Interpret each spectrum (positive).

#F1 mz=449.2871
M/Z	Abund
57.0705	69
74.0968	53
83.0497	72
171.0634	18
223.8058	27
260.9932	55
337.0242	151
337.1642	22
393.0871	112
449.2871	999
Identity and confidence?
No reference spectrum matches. No formula scored well. Fragments with one fitting formula: 83.0497 C5H7O+, 74.0968 C4H12N+, 57.0705 C4H9+. Retention 632 s.

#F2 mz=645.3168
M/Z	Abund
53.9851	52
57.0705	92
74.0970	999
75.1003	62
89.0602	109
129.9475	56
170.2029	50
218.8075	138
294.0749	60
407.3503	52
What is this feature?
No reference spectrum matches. No formula scored well. Fragments with one fitting formula: 89.0602 C4H9O2+, 74.0970 C4H12N+, 57.0705 C4H9+. Retention 659 s.

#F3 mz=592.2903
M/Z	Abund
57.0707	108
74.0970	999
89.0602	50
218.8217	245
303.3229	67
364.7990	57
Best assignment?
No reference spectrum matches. Formula candidates: C34H42NO8+ (48% of fragment height). Fragments with one fitting formula: 74.0970 C4H12N+. Retention 668 s.

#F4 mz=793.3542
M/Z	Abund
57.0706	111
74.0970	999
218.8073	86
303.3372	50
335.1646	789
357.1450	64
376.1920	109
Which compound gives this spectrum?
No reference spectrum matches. No formula scored well. Fragments with one fitting formula: 74.0970 C4H12N+, 57.0706 C4H9+. Retention 690 s.

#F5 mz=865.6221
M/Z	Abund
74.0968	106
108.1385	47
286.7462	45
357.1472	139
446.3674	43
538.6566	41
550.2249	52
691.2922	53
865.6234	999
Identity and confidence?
Ion formula probably C44H90NaO14+. This ion alone may not settle the call. Retention 709 s.

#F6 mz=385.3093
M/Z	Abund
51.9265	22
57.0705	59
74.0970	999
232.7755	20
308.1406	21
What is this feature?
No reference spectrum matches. No formula scored well. Fragments with one fitting formula: 74.0970 C4H12N+, 57.0705 C4H9+. Retention 723 s.

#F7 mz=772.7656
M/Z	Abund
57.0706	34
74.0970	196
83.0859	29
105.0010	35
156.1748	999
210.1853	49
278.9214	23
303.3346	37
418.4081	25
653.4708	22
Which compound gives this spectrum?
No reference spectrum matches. No formula scored well. Fragments with one fitting formula: 156.1748 C10H22N+, 74.0970 C4H12N+. Retention 729 s.

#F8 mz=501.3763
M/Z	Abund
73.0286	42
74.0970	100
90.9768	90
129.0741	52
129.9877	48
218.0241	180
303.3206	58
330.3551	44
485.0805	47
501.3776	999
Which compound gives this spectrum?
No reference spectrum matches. No formula scored well. Fragments with one fitting formula: 74.0970 C4H12N+, 73.0286 C3H5O2+. Retention 757 s.

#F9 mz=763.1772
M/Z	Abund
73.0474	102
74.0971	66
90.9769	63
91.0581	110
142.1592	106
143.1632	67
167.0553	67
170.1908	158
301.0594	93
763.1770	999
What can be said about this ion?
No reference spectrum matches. No formula scored well. Fragments with one fitting formula: 170.1908 C11H24N+, 142.1592 C9H20N+, 74.0971 C4H12N+. Retention 763 s.

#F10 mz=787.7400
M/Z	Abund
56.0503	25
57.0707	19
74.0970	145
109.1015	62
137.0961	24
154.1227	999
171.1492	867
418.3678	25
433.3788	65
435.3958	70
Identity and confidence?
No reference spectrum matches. No formula scored well. Fragments with one fitting formula: 171.1492 C9H19N2O+, 154.1227 C9H16NO+, 109.1015 C8H13+, 74.0970 C4H12N+. Retention 833 s.

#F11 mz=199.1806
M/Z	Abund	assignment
55.0548	38
74.0970	967	C4H12N+
83.0860	95	C6H11+
84.9602	999
100.0761	274	C5H10NO+ loss of C6H13N
102.9704	121
160.9608	56
188.9556	46
194.0429	57
199.1805	254	precursor
Annotation?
Likely formula C11H22N2O ([M+H]+, ion C11H23N2O+). (p = 0.95). Retention 861 s.
Possible structures for C11H22N2O [M+H]+ (probability): 0.34 3-cyclohexyl-1,1-diethylurea, CCN(CC)C(=O)NC1CCCCC1 | 0.66 not listed

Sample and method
Source given for the study: environmental samples
Acquired on: Q Exactive HF
Preparation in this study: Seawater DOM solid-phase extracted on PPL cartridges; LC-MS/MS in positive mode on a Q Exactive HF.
Sample: method: LC-MS/MS positive mode, Q Exactive HF; extract: PPL solid-phase extraction; material: seawater dissolved organic matter; setting: incubation experiment E3
Data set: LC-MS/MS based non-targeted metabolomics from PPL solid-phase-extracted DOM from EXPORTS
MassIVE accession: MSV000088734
